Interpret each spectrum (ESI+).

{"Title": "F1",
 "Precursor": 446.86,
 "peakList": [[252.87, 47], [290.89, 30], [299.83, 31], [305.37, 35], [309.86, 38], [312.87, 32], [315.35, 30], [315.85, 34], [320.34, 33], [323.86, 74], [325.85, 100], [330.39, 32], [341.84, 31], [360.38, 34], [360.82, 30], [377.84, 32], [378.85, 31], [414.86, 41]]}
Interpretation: Likely inorganic or metal-containing ion. Retention time: 76 s.

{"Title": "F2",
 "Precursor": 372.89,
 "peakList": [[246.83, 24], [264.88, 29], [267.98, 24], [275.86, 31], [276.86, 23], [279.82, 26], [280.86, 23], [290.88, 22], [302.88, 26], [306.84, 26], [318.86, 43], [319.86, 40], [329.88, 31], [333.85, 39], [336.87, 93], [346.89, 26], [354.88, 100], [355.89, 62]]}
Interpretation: Likely inorganic or metal-containing ion. Retention time: 96 s.

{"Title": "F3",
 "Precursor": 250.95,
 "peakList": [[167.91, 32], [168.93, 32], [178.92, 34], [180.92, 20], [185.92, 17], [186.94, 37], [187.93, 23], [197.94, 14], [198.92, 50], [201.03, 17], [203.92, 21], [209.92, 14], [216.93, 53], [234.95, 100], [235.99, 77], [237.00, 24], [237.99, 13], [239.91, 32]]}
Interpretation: Likely inorganic or metal-containing ion. Retention time: 98 s.

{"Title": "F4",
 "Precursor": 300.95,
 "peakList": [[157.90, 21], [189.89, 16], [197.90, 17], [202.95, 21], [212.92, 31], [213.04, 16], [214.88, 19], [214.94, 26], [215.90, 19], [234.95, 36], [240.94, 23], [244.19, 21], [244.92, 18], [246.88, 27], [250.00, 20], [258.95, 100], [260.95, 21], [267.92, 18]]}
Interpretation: Likely inorganic or metal-containing ion. Retention time: 112 s.

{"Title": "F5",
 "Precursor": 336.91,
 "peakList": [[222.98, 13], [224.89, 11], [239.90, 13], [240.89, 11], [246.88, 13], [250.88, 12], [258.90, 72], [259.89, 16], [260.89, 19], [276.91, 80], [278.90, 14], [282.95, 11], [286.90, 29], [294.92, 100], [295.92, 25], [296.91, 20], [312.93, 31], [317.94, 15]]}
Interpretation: Likely inorganic or metal-containing ion. Retention time: 124 s.

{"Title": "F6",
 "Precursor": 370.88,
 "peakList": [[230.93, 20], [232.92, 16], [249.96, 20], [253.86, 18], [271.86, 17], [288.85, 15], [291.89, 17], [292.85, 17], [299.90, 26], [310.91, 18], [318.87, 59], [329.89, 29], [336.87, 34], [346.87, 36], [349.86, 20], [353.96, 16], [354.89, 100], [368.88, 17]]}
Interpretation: Likely inorganic or metal-containing ion. Retention time: 134 s.

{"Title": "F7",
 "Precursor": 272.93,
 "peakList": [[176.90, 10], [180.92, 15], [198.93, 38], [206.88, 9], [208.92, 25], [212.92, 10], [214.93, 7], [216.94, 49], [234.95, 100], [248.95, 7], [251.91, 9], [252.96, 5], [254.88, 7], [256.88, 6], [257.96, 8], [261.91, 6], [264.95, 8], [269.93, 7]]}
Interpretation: Likely inorganic or metal-containing ion. Retention time: 138 s.

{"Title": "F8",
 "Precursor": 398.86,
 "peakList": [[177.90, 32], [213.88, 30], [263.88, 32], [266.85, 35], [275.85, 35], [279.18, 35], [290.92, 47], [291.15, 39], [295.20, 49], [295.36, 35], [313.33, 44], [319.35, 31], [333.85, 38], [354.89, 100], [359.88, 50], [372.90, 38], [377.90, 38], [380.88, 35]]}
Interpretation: Likely inorganic or metal-containing ion. Retention time: 145 s.

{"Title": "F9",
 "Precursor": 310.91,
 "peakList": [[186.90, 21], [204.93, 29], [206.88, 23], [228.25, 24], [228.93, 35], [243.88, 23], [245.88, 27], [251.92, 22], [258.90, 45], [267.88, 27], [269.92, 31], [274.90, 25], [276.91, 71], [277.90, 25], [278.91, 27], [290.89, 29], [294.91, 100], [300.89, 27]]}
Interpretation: Likely inorganic or metal-containing ion. Retention time: 147 s.

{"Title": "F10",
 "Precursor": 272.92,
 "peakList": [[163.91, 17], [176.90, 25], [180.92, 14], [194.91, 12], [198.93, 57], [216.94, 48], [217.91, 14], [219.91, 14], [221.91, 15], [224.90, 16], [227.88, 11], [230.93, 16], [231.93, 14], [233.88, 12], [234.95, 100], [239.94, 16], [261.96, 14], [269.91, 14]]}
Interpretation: Likely inorganic or metal-containing ion. Retention time: 147 s.

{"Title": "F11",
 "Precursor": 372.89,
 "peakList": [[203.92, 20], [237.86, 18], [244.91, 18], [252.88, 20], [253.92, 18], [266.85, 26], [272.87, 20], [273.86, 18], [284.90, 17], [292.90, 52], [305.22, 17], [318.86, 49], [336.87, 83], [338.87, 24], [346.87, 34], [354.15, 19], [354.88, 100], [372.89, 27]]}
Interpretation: Likely inorganic or metal-containing ion. Retention time: 165 s.

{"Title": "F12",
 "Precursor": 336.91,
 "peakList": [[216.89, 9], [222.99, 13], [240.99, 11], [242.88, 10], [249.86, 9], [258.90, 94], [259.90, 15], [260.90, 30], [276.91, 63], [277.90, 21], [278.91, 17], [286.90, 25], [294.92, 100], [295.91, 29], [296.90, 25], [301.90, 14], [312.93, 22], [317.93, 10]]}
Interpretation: Likely inorganic or metal-containing ion. Retention time: 165 s.

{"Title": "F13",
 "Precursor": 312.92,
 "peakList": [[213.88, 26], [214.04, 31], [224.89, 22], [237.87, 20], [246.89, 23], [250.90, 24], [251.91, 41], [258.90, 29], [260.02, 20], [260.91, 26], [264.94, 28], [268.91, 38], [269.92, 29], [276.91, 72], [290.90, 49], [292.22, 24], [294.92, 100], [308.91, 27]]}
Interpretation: Likely inorganic or metal-containing ion. Retention time: 169 s.

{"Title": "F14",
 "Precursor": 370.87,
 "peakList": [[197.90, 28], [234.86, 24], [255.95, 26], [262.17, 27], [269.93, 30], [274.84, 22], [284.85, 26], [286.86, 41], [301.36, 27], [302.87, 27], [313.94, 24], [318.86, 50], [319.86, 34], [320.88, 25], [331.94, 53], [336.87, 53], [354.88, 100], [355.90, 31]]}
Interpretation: Likely inorganic or metal-containing ion. Retention time: 174 s.

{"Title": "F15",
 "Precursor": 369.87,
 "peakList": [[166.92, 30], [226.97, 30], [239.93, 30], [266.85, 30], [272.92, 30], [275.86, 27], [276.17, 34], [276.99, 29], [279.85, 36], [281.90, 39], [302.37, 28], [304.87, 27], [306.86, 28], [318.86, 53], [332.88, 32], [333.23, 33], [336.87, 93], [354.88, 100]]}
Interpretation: Likely inorganic or metal-containing ion. Retention time: 180 s.

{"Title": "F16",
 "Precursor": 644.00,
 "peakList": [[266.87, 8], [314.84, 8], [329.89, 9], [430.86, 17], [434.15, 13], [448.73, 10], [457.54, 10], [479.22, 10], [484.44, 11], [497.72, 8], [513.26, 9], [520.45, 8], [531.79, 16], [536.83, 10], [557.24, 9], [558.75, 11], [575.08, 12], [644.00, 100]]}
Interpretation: Likely inorganic or metal-containing ion. Retention time: 184 s.

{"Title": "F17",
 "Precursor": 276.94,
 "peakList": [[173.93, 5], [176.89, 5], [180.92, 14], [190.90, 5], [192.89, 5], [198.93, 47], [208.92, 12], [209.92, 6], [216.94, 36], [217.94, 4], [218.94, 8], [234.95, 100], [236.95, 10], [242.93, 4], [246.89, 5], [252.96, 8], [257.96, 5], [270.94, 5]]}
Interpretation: Likely inorganic or metal-containing ion. Retention time: 209 s.

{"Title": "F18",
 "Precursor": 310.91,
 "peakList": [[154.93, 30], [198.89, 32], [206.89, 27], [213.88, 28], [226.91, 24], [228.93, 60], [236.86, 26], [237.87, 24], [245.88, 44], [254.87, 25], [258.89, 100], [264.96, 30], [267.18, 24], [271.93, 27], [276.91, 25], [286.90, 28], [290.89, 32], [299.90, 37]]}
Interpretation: Likely inorganic or metal-containing ion. Retention time: 211 s.

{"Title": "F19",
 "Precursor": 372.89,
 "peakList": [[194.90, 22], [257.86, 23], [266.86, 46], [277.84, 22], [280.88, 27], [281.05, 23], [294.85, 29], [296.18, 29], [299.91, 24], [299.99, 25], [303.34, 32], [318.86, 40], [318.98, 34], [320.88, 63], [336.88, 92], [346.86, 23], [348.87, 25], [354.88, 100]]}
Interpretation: Likely inorganic or metal-containing ion. Retention time: 211 s.

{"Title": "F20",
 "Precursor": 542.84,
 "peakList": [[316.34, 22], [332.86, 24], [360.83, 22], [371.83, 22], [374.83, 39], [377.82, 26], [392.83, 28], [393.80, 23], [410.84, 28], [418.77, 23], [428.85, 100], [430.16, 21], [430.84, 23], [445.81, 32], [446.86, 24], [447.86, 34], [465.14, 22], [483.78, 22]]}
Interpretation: Likely inorganic or metal-containing ion. Retention time: 223 s.

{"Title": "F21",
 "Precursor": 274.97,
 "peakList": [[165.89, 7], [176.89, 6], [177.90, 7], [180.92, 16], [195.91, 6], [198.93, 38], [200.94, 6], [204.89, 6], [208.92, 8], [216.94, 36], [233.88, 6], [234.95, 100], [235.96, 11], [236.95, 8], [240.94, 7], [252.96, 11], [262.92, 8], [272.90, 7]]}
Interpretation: Likely inorganic or metal-containing ion. Retention time: 228 s.

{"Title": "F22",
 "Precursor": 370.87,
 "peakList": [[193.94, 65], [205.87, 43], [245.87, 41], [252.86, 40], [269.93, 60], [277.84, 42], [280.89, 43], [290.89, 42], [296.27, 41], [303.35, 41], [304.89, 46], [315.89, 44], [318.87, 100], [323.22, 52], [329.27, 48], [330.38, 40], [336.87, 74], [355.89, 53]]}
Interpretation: Likely inorganic or metal-containing ion. Retention time: 256 s.

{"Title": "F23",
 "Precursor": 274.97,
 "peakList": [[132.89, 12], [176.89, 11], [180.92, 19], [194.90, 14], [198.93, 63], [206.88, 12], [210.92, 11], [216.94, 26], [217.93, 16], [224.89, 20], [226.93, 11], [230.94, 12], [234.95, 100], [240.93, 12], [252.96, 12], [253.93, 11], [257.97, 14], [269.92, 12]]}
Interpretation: Likely inorganic or metal-containing ion. Retention time: 289 s.

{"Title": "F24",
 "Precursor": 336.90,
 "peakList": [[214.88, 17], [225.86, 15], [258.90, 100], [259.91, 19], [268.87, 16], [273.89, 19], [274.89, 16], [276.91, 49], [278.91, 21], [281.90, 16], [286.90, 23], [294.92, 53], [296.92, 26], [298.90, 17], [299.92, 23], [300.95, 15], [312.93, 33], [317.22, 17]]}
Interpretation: Likely inorganic or metal-containing ion. Retention time: 292 s.

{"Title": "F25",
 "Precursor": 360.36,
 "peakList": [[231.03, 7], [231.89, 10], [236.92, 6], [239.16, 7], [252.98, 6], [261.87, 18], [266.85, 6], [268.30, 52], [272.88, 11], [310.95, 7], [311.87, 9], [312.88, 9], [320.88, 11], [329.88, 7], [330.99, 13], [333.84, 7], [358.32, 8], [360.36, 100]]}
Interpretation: [M]+ of C25H46N; a weak lead is Cetalkonium, CCCCCCCCCCCCCCCC[N+](C)(C)Cc1ccccc1 or something close to it. Retention time: 421 s.

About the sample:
Sample origin: Cyanobacteria
Mass spectrometer: microTOF LC
Study design: Extracts of freshwater cyanobacteria strains from a culture collection were profiled by LC-MS. Crude extracts and selected fractions (75% and 100% MeOH) after C8 chromatography were analysed. No explicit comparison is designed.
Preparation in this study: Crude extracts and 75% and 100% MeOH fractions after C8 chromatography; analysed by LC-MS on a microTOF LC instrument.
Setting: freshwater
Method: microTOF LC
Material: culture extract
Dataset: Freshwater Cyanobacteria Crudes and Fractions University of Hawaii at Manoa
MassIVE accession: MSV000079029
